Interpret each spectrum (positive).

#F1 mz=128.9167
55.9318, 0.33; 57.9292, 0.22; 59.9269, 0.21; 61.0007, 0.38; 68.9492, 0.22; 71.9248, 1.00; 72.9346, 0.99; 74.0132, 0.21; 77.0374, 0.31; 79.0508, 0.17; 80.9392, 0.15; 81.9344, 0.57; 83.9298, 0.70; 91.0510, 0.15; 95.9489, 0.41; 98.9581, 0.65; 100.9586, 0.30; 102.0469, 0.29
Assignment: Likely inorganic or metal-containing ion. A better scan would help confirm this. It comes off at 3.0 min.

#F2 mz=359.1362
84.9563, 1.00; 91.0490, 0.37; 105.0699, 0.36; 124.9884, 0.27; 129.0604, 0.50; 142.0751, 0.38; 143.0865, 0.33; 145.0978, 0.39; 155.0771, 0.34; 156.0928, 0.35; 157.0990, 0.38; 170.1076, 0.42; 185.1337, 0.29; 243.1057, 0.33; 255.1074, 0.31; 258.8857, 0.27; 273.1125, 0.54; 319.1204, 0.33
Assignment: No confident formula. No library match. It comes off at 4.5 min.

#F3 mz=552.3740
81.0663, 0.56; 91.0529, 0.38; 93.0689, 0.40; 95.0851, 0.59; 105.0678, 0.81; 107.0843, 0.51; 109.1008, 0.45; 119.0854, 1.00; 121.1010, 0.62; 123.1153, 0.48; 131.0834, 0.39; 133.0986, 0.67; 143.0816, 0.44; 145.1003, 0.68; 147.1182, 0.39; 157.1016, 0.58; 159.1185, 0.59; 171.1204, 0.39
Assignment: No confident formula. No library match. It comes off at 8.1 min.

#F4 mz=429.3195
81.0663, 0.07; 91.0510, 0.06; 95.0831, 0.07; 107.0843, 0.07 (C8H11+); 109.1008, 0.06 (C8H13+); 119.0854, 0.07 (C9H11+); 135.0791, 0.08 (C9H11O+); 137.0935, 0.15; 149.0952, 0.14 (C10H13O+); 151.0753, 0.19 (C9H11O2+); 163.1124, 0.11 (C11H15O+); 164.0833, 0.06; 165.0912, 1.00 (C10H13O2+); 166.0942, 0.08; 167.0686, 0.25; 177.0916, 0.11 (C11H13O2+); 189.0909, 0.07 (C12H13O2+); 191.1078, 0.08 (C12H15O2+)
Assignment: Tentative composition C24H45O6+. It comes off at 7.0 min.

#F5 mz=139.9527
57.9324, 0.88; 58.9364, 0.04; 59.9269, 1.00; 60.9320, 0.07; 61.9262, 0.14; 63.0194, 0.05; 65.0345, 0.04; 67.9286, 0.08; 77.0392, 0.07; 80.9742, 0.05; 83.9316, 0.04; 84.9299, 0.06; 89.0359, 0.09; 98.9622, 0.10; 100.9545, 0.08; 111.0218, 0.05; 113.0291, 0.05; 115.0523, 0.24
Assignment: Likely inorganic or metal-containing ion. A better scan would help confirm this. It comes off at 7.2 min.

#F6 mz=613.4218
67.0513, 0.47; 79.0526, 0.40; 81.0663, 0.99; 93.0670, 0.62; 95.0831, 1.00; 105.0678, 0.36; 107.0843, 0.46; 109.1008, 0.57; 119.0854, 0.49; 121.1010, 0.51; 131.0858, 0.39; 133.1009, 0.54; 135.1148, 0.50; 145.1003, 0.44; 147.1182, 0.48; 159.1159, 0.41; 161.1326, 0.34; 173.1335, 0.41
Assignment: No confident formula. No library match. It comes off at 6.5 min.

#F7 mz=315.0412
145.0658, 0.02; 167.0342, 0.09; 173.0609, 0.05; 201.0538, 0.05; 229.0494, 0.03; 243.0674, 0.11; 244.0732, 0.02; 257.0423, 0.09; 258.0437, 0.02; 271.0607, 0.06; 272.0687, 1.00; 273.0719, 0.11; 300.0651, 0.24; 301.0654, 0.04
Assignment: Likely metal adduct ion. It comes off at 4.8 min.

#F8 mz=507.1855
95.0831, 0.07; 121.1010, 0.06 (C9H13+); 123.0427, 0.38 (C7H7O2+); 139.0359, 0.10; 147.0438, 0.15 (C9H7O2+); 151.0401, 1.00 (C8H7O3+); 152.0450, 0.10; 153.0558, 0.17 (C8H9O3+); 163.0393, 0.09 (C9H7O3+); 165.0570, 0.08; 177.1652, 0.13 (C13H21+); 217.0484, 0.12 (C12H9O4+); 231.0665, 0.09 (C13H11O4+); 259.1689, 0.30 (C17H23O2+); 260.1744, 0.07; 303.0851, 0.15 (C16H15O6+); 325.1831, 0.09; 355.1942, 0.07
Assignment: Tentative composition C25H31O11+. It comes off at 4.6 min.

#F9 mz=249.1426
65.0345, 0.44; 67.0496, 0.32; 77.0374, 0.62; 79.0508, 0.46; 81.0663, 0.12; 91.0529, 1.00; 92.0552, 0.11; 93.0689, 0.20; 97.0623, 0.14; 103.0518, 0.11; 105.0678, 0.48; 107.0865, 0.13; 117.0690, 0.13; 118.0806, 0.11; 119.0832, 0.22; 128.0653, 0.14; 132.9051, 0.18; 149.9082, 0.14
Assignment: No confident formula. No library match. It comes off at 4.4 min.

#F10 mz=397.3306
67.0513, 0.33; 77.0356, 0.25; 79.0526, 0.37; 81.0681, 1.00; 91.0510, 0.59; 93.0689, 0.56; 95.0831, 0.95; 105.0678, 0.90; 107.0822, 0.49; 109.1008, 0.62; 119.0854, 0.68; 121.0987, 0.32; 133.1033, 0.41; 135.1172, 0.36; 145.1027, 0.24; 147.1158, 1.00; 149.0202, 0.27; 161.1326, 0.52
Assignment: Tentative composition C24H45O4+. This spectrum alone may not be enough to confirm it. Much of the strong signal is not assigned to this ion. It comes off at 6.1 min.

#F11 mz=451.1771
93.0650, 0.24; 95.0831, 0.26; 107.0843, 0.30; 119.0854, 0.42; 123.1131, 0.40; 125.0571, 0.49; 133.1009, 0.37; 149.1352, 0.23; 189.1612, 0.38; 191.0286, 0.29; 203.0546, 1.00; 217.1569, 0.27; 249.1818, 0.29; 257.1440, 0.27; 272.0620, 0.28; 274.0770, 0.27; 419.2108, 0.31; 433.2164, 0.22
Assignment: No confident formula. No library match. It comes off at 3.9 min.

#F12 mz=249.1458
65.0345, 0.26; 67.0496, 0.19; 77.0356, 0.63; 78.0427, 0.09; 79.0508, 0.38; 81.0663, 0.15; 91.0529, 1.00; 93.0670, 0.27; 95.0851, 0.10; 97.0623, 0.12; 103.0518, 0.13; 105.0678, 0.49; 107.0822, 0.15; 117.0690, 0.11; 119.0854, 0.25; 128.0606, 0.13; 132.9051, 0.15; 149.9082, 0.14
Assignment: No confident formula. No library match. It comes off at 4.4 min.

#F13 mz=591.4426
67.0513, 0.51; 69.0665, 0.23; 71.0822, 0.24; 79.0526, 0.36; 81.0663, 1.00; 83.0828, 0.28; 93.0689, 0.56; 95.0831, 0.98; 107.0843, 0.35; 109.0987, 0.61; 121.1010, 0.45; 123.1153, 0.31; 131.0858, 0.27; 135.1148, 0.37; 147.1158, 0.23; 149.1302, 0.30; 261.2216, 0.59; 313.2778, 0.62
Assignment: No confident formula. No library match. It comes off at 6.4 min.

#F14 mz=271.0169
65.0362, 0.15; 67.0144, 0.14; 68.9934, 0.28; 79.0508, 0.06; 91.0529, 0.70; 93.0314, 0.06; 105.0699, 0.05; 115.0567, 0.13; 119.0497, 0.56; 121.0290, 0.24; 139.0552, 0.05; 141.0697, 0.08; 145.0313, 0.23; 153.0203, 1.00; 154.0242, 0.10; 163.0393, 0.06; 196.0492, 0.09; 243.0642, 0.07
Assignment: No confident formula. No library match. It comes off at 4.3 min.

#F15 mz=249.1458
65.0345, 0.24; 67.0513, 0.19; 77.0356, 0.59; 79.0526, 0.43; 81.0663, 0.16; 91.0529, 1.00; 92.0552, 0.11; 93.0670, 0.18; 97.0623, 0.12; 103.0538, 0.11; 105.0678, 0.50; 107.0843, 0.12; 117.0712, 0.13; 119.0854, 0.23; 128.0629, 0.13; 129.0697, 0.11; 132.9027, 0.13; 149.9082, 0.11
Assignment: No confident formula. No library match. It comes off at 5.2 min.

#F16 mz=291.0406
65.0345, 0.04; 68.9934, 0.06; 77.0356, 0.16; 91.0510, 0.20; 93.0295, 0.05; 95.0472, 0.04; 105.0322, 0.06 (C7H5O+); 111.0434, 0.09 (C6H7O2+); 115.0523, 0.13; 119.0474, 0.16; 123.0427, 1.00 (C7H7O2+); 124.0456, 0.08; 133.0679, 0.04; 139.0383, 0.52 (C7H7O3+); 140.0413, 0.04; 143.0473, 0.06; 147.0438, 0.20 (C9H7O2+); 161.0599, 0.07 (C10H9O2+)
Assignment: Tentative composition C15H12ClO4+. It comes off at 3.1 min.

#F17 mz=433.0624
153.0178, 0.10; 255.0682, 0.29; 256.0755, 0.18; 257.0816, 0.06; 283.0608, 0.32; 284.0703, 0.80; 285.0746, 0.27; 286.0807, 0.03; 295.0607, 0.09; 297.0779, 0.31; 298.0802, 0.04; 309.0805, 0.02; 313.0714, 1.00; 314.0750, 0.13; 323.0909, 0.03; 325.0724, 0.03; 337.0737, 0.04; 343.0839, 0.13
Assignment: Ranked ion formulas (unconfirmed): C18H17N4O5S2+, score 0.14. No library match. It comes off at 3.5 min.

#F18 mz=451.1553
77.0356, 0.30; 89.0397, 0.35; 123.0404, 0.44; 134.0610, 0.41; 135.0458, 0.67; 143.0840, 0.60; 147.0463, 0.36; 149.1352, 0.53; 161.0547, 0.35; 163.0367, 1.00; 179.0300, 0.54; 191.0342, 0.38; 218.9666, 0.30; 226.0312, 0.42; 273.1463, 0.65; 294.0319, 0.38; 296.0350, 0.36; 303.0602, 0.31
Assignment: No confident formula. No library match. It comes off at 4.6 min.

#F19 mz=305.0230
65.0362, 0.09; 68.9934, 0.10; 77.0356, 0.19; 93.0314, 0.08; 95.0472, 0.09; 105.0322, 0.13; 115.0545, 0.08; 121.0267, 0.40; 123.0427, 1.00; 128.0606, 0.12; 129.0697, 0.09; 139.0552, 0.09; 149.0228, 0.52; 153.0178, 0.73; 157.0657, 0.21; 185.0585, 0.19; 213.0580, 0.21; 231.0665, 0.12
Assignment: The ion at 153.0178 would be the monomer if this is a proton-bound dimer. No confident formula. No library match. It comes off at 3.4 min.

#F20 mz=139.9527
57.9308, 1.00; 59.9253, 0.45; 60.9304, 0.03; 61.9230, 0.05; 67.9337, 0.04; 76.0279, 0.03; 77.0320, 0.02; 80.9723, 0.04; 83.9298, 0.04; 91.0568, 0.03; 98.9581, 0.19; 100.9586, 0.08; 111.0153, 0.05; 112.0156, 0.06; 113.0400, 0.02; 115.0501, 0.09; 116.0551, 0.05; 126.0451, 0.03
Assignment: Likely inorganic or metal-containing ion. A better scan would help confirm this. It comes off at 7.5 min.

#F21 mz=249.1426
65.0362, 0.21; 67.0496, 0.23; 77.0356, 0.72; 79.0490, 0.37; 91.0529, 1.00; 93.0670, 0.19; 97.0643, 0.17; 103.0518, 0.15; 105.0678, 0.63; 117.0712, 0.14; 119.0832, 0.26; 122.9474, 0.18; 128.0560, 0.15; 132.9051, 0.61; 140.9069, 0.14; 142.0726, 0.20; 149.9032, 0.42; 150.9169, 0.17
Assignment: No confident formula. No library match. It comes off at 5.3 min.

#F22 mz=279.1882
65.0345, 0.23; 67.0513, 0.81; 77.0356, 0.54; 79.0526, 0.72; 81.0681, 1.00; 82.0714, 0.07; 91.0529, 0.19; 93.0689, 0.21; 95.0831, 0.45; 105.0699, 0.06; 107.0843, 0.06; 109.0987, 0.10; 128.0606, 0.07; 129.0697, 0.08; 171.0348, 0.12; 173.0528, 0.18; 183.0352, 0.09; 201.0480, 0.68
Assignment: No confident formula. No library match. It comes off at 5.8 min.

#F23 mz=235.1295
65.0345, 0.15; 67.0496, 0.14; 69.0682, 0.07; 77.0356, 0.81; 79.0526, 0.46; 80.0563, 0.07; 81.0681, 0.15; 91.0529, 1.00; 92.0533, 0.07; 93.0670, 0.18; 103.0538, 0.12 (C8H7+); 105.0699, 0.42 (C8H9+); 107.0843, 0.15; 117.0690, 0.11 (C9H9+); 119.0854, 0.17 (C9H11+); 120.9502, 0.09; 123.1153, 0.06; 132.9051, 0.17
Assignment: Ion C12H20NaO3+, likely [M+Na]+ of C12H20O3; structure open. It comes off at 4.6 min.

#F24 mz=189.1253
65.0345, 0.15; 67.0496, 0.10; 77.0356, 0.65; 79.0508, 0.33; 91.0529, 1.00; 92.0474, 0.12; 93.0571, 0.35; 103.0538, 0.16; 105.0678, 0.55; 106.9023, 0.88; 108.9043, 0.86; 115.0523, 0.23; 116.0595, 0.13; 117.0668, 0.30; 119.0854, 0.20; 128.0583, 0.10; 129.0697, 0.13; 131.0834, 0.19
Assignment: Composition C13H17O+; not identified further. A better scan would help confirm this. Much of the strong signal is not assigned to this ion. It comes off at 4.9 min.

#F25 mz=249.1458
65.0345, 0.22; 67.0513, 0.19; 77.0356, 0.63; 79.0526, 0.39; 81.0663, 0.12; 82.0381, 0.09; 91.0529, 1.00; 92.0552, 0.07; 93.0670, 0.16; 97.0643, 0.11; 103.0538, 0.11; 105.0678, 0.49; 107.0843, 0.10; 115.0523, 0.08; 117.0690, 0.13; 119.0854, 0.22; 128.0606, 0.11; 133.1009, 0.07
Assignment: No confident formula. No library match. It comes off at 4.8 min.

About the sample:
Source: Tasmannia piperita
Instrument: Xevo G2 XS Tof
Preparation in this study: Plant extract analysed by UPLC-QTOF (Xevo G2 XS) in data-dependent acquisition mode.
Material: plant extract
Title: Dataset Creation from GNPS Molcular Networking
